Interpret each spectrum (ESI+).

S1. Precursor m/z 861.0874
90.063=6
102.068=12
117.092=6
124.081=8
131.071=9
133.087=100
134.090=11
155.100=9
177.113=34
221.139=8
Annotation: Low-mass fragments fit 133.087 C6H13O3+, 131.071 C6H11O3+, 117.092 C6H13O2+. No formula scored well. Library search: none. It comes off at 5.7 min.

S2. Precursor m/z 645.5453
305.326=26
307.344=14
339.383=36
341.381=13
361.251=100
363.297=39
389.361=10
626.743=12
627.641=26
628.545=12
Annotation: Ion formula C39H74NaO5+; adduct and structure open. This ion alone may not settle the call. It comes off at 24.5 min.

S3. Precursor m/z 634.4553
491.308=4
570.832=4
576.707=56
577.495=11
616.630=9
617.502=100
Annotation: Ion formula C33H64NO10+; adduct and structure open. This scan alone may not settle the call. Much of the strong signal is not assigned to this ion. It comes off at 4.9 min.

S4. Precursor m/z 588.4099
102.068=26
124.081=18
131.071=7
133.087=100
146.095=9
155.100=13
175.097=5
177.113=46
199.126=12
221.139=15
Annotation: Low-mass fragments fit 133.087 C6H13O3+, 131.071 C6H11O3+. No formula scored well. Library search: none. It comes off at 6.8 min.

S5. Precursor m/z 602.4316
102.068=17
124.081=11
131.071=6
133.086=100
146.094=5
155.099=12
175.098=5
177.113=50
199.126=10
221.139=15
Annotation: Low-mass fragments fit 133.086 C6H13O3+, 131.071 C6H11O3+. No formula scored well. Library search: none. It comes off at 6.8 min.

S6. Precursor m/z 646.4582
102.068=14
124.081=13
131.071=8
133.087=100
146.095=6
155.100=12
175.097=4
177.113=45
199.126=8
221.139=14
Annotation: Low-mass fragments fit 133.087 C6H13O3+, 131.071 C6H11O3+. No formula scored well. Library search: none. It comes off at 6.7 min.

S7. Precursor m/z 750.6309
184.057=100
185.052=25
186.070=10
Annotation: Tentative composition C42H87NO7P+. The selected precursor is its M+2 isotope peak. It comes off at 23.0 min.

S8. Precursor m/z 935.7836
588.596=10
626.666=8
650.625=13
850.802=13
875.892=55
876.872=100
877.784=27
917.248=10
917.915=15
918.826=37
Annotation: Tentative composition C59H103N2O6+. This ion alone may not settle the call. It comes off at 27.0 min.

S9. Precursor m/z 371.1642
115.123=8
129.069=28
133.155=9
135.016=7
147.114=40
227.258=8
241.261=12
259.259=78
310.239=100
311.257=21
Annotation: Low-mass fragments fit 147.114 C6H15N2O2+, 115.123 C6H15N2+. No formula scored well. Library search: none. It comes off at 4.0 min.

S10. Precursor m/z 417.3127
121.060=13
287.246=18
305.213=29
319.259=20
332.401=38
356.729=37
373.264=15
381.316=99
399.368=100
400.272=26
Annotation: Tentative composition C25H41N2O3+. Much of the strong signal is not assigned to this ion. It comes off at 8.4 min.

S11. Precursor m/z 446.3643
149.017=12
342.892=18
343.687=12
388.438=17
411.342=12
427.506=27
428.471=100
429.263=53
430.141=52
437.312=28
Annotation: Tentative composition C28H48NO3+. Much of the strong signal is not assigned to this ion. It comes off at 8.4 min.

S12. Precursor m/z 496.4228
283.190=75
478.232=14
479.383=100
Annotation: Ion formula C26H58NO7+; adduct and structure open. This scan alone may not settle the call. It comes off at 8.9 min.

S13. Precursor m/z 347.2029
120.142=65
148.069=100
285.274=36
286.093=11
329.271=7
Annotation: Tentative composition C17H27N6S+. This scan alone may not settle the call. Much of the strong signal is not assigned to this ion. It comes off at 3.8 min.

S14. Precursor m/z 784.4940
115.056=12
117.091=5 <C6H13O2+>
131.071=8 <C6H11O3+>
133.087=100 <C6H13O3+>
159.083=8
175.097=5 <C8H15O4+>
177.113=21 <C8H17O4+>
184.074=6
324.036=3
680.989=3
Annotation: Tentatively HO-PEG17-OH, OCCOCCOCCOCCOCCOCCOCCOCCOCCOCCOCCOCCOCCOCCOCCOCCOCCO (C34H70O18, [M+NH4]+). Likely class: Organooxygen compounds. It comes off at 2.4 min.
Candidates for C34H70O18 [M+NH4]+, with the chance of each: HO-PEG17-OH, OCCOCCOCCOCCOCCOCCOCCOCCOCCOCCOCCOCCOCCOCCOCCOCCOCCO (0.54); other (0.46)

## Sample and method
Source: Homo sapiens
Mass spectrometer: LTQ Orbitrap Velos
Preparation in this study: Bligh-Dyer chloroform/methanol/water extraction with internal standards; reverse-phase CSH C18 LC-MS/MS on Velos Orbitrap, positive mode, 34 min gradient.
Time: 48 h
Strain: HEK293T
Treatment: viral protein NSP13 plasmid
Material: cells
Study: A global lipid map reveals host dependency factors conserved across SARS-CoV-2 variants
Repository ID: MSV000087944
